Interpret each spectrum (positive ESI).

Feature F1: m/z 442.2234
{81.0703, 3} {86.0968, 11}[C5H12N+] {91.0544, 6}[C7H7+]
{93.0701, 100}[C7H9+] {95.0493, 3} {95.0857, 93}[C7H11+]
{102.0552, 39}[C4H8NO2+] {107.0858, 2} {117.0913, 3}
{120.0811, 3} {121.1014, 72}[C9H13+] {143.1071, 7}[C8H15O2+]
{149.0966, 10}[C10H13O+] {154.0863, 6}[C8H12NO2+] {171.0813, 3}
{173.0600, 83}[C11H9O2+] {175.0753, 14}[C11H11O2+] {187.0755, 12}[C12H11O2+]
{209.0953, 3} {225.0925, 5}[C15H13O2+] {227.1065, 3}
{249.1279, 12}[C18H17O+] {267.1380, 53}[C18H19O2+] {277.1588, 19}[C20H21O+]
{295.1707, 10}[C20H23O2+] {305.1528, 7}[C21H21O2+] {323.1636, 3}
{424.2115, 11}[C25H30NO5+ loss of H2O]
-> Tentative composition C25H32NO6+. Estimated probability 0.84. Elutes at 3.8 min.

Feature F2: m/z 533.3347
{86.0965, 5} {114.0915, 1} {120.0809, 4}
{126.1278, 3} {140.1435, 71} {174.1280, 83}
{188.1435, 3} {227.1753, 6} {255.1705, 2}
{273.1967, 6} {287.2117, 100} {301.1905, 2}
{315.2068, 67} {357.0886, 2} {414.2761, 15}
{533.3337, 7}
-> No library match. Ranked ion formulas (unconfirmed): C26H50N2O7P+ (98% of fragment height). By mass alone: 174.1280 C12H16N+, 140.1435 C9H18N+. Elutes at 3.8 min.

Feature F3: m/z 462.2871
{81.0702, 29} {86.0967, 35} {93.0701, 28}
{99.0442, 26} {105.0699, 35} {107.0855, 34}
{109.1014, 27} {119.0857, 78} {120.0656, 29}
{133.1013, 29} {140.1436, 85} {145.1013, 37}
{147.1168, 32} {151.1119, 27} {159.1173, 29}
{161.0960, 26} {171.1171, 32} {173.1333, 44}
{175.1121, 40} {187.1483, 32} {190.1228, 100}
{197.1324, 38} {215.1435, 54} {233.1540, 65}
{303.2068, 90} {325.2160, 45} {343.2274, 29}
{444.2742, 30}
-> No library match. No confident formula. By mass alone: 173.1333 C13H17+, 171.1171 C13H15+, 159.1173 C12H15+, 147.1168 C11H15+, 145.1013 C11H13+, 140.1436 C9H18N+, 133.1013 C10H13+, 120.0656 C4H10NO3+, 119.0857 C9H11+, 109.1014 C8H13+, 107.0855 C8H11+, 105.0699 C8H9+, 93.0701 C7H9+, 86.0967 C5H12N+, 81.0702 C6H9+. Elutes at 3.8 min.

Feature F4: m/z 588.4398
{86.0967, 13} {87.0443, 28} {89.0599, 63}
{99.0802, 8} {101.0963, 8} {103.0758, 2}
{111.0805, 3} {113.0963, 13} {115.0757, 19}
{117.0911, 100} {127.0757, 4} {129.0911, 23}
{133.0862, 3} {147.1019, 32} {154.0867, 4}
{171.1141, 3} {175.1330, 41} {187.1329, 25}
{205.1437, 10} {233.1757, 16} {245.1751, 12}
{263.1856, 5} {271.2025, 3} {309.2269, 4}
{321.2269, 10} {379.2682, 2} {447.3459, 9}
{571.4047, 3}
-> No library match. Ranked ion formulas (unconfirmed): C32H63NO6P+ (100% of fragment height). Assuming C32H63NO6P+: peaks explained: 187.1329 C10H19O3+, 175.1330 C9H19O3+, 147.1019 C7H15O3+, 129.0911 C7H13O2+, 127.0757 C7H11O2+, 117.0911 C6H13O2+, 115.0757 C6H11O2+, 113.0963 C7H13O+, 101.0963 C6H13O+, 99.0802 C6H11O+, 87.0443 C4H7O2+, 86.0967 C5H12N+. Elutes at 3.9 min.

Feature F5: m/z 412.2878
{76.0397, 20}[C2H6NO2+] {81.0702, 9}[C6H9+] {87.0443, 100}[C4H7O2+]
{95.0857, 11}[C7H11+] {107.0857, 11}[C8H11+] {109.1014, 10}[C8H13+]
{115.0755, 12}[C6H11O2+] {117.0912, 72}[C6H13O2+] {145.0861, 11}[C7H13O3+]
{145.1016, 9}[C11H13+] {157.1020, 9}[C12H13+] {158.0813, 21}[C7H12NO3+]
{159.1172, 18}[C12H15+] {175.1331, 29}[C9H19O3+] {187.1093, 12}
{199.1479, 17}[C15H19+] {209.1328, 29}[C16H17+] {211.1484, 9}[C16H19+]
{213.1640, 20}[C16H21+] {225.1643, 9}[C17H21+] {227.1436, 19}[C16H19O+]
{227.1792, 16}[C17H23+] {241.1960, 9}[C18H25+] {295.2415, 9}[C22H31+]
{319.2419, 40}[C24H31+ loss of C2H7NO3] {337.2526, 72}[C24H33O+ loss of C2H5NO2] {395.2647, 10}
{412.2856, 86}[C26H38NO3+ (precursor)]
-> Tentative composition C26H38NO3+. May be an in-source fragment. Estimated probability 0.80. Elutes at 3.9 min.

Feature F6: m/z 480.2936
{81.0701, 22}[C6H9+] {95.0856, 18}[C7H11+] {102.0553, 19}
{105.0701, 27}[C8H9+] {107.0858, 37}[C8H11+] {109.1013, 33}[C8H13+]
{119.0859, 35}[C9H11+] {120.0657, 21} {121.1012, 17}[C9H13+]
{131.0858, 17}[C10H11+] {133.1016, 56}[C10H13+] {145.1010, 26}[C11H13+]
{147.1171, 20}[C11H15+] {151.1123, 23}[C10H15O+] {159.1168, 28}[C12H15+]
{161.1332, 26}[C12H17+] {163.1121, 20}[C11H15O+] {171.1170, 17}[C13H15+]
{173.1325, 50}[C13H17+] {175.1121, 30}[C12H15O+] {183.1023, 25}[C10H15O3+]
{193.1224, 31}[C12H17O2+] {197.1326, 39}[C15H17+] {215.1436, 71}[C15H19O+]
{233.1540, 100}[C15H21O2+] {307.2058, 18} {325.2161, 31}
{343.2282, 23}[C22H31O3+]
-> Tentative composition C26H42NO7+. Estimated probability 0.85. Elutes at 3.9 min.

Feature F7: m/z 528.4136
{86.0966, 14} {97.0649, 2} {99.0806, 6}[C6H11O+]
{101.0596, 2} {101.0964, 3} {103.0753, 2}
{115.0756, 16}[C6H11O2+] {117.0911, 100}[C6H13O2+] {131.0704, 24}[C6H11O3+]
{136.1134, 1} {140.0679, 1} {145.0498, 3}
{171.1123, 2} {172.0975, 1} {175.1332, 47}[C9H19O3+]
{188.1661, 2} {197.1288, 2} {233.1750, 18}[C12H25O4+]
{242.1517, 2} {245.0465, 1} {251.1856, 3}
{291.2172, 3} {308.9744, 1} {309.2271, 6}[C15H33O6+]
{447.3471, 8} {448.3530, 2} {483.3555, 11}[C24H51O9+ loss of C2H7N]
{528.4158, 5}[C26H58NO9+ (precursor)]
-> Ion C26H58NO9+, likely [M+NH4]+ of C26H54O9; structure open. Estimated probability 0.86. Elutes at 3.9 min.
Chance of each structure for C26H54O9 [M+NH4]+: 0.24 CCOCC(C)OCC(C)OCC(C)OCC(C)OCC(C)OCC(C)OCC(C)OCC(C)O; 0.15 CCOC(C)COC(C)COC(C)COC(C)COC(C)COC(C)COC(C)COC(C)CO; 0.61 something else

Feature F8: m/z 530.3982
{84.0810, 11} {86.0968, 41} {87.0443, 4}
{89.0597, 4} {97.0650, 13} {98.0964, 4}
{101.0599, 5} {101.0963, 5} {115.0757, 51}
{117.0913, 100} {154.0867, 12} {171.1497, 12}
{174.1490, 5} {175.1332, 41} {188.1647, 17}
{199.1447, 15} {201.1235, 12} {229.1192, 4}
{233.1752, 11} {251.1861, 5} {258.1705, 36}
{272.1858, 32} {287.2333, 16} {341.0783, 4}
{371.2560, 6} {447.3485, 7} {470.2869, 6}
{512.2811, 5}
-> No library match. No confident formula. By mass alone: 171.1497 C9H19N2O+, 154.0867 C8H12NO2+, 117.0913 C6H13O2+, 115.0757 C6H11O2+, 101.0963 C6H13O+, 97.0650 C6H9O+, 86.0968 C5H12N+, 84.0810 C5H10N+. Elutes at 3.9 min.

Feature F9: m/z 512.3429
{85.0650, 3} {86.0967, 2} {97.0648, 2}
{103.0756, 14}[C5H11O2+] {115.0755, 11}[C6H11O2+] {117.0912, 6}[C6H13O2+]
{131.0705, 100}[C6H11O3+] {175.1334, 3} {189.1123, 5}[C9H17O4+]
{247.1546, 1} {273.1239, 3} {447.3484, 5}
{512.3377, 3}[C24H50NO10+ (precursor)]
-> Tentative composition C24H50NO10+. Estimated probability 0.59. Elutes at 4.0 min.

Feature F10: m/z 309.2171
{85.0650, 4}[C5H9O+] {120.0810, 72}[C8H10N+] {121.0288, 1}
{121.0647, 2} {131.0495, 1} {163.0758, 3}
{180.1022, 100}[C10H14NO2+] {204.1387, 14}[C13H18NO+] {232.1336, 9}[C14H18NO2+ loss of C3H11NO]
{264.1596, 25}[C15H22NO3+ loss of C2H7N] {291.1955, 1}
-> Tentatively methyl 2-(heptanoylamino)-3-phenylpropanoate, CCCCCCC(=O)NC(Cc1ccccc1)C(=O)OC or a related isomer (C17H25NO3, [M+NH4]+). Class: Carboxylic acids and derivatives. Estimated probability 0.51. Elutes at 4.1 min.
Chance of each structure for C17H25NO3 [M+NH4]+: 0.12 Phe-C8:0, CCCCCCCC(=O)NC(Cc1ccccc1)C(=O)O; 0.07 methyl 2-(heptanoylamino)-3-phenylpropanoate, CCCCCCC(=O)NC(Cc1ccccc1)C(=O)OC; 0.81 something else

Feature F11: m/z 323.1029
{81.0701, 1} {198.9681, 2} {206.0836, 5}
{235.0872, 1} {259.1691, 2} {263.0816, 100}[C16H11N2O2+ loss of C2H4O2]
{279.1122, 1} {281.0922, 55}[C16H13N2O3+ loss of C2H2O] {305.1744, 1}
{309.0868, 77}[C17H13N2O4+ loss of CH2] {323.1028, 56}[C18H15N2O4+ (precursor)]
-> Tentatively COC(=O)c1cc2c([nH]c3ccccc32)c(-c2ccc(CO)o2)n1 (C18H14N2O4, [M+H]+). Estimated probability 0.64. Elutes at 4.1 min.
Chance of each structure for C18H14N2O4 [M+H]+: 0.64 COC(=O)c1cc2c([nH]c3ccccc32)c(-c2ccc(CO)o2)n1; 0.36 something else

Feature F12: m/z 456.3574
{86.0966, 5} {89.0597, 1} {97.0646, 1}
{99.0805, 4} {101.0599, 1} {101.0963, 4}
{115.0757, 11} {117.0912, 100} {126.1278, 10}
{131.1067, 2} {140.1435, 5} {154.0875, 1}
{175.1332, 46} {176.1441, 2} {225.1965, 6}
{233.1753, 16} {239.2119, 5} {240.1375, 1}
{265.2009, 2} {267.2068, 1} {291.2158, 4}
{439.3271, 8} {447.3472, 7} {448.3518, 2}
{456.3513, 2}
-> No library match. No confident formula. By mass alone: 126.1278 C8H16N+, 115.0757 C6H11O2+, 86.0966 C5H12N+. Elutes at 4.1 min.

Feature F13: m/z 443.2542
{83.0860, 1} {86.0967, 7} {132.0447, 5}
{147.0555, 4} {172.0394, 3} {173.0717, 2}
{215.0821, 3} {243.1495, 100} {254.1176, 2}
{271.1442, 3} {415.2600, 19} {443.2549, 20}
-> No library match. Ranked ion formulas (unconfirmed): C25H35N2O5+ (100% of fragment height). The first would be C25H34N2O5 as [M+H]+. Assuming C25H35N2O5+: fragment formulas: 415.2600 C24H35N2O4+, 243.1495 C15H19N2O+, 132.0447 C8H6NO+, 86.0967 C5H12N+. Mass differences fit CO to 415.2600. Elutes at 4.1 min.

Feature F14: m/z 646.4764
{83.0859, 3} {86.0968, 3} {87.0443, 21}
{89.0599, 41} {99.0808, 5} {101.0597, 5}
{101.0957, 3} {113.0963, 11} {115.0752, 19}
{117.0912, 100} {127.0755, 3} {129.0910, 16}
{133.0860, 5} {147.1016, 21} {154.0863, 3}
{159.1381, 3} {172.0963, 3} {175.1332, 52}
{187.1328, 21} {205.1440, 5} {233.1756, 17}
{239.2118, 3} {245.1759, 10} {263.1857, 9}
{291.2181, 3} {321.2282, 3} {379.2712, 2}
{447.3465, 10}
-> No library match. No confident formula. By mass alone: 89.0599 C4H9O2+, 87.0443 C4H7O2+. Elutes at 4.1 min.

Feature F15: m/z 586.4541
{86.0965, 2} {87.0442, 2} {99.0806, 5}[C6H11O+]
{101.0962, 4}[C6H13O+] {109.1018, 1} {115.0754, 12}[C6H11O2+]
{117.0911, 100}[C6H13O2+] {131.0704, 6}[C6H11O3+] {133.0860, 1}
{135.1014, 1} {145.0494, 4} {154.0863, 2}
{175.1331, 45}[C9H19O3+] {233.1750, 18}[C12H25O4+] {251.1859, 4}
{291.2175, 5}[C15H31O5+] {309.2267, 1} {349.2589, 1}
{447.3471, 9} {448.3521, 2} {541.3945, 6}[C27H57O10+ loss of C2H7N]
{586.4529, 7}[C29H64NO10+ (precursor)]
-> Ion C29H64NO10+, likely [M+NH4]+ of C29H60O10; structure open. Estimated probability 0.85. Elutes at 4.2 min.
Chance of each structure for C29H60O10 [M+NH4]+: 0.35 CCOCC(C)OCC(C)OCC(C)OCC(C)OCC(C)OCC(C)OCC(C)OCC(C)OCC(C)O; 0.27 CCOC(C)COC(C)COC(C)COC(C)COC(C)COC(C)COC(C)COC(C)COC(C)CO; 0.38 something else

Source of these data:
Species: Amycolatopsis
MS platform: Q-Exactive
Study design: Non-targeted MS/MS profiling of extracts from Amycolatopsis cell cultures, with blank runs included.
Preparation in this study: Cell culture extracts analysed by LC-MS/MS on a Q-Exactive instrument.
Sample: material: cell culture extract; method: Q-Exactive LC-MS/MS
Dataset: Amycolatopsis Extracts
Keywords: Amycolatopsis, LC-MS/MS, extracts
Accession: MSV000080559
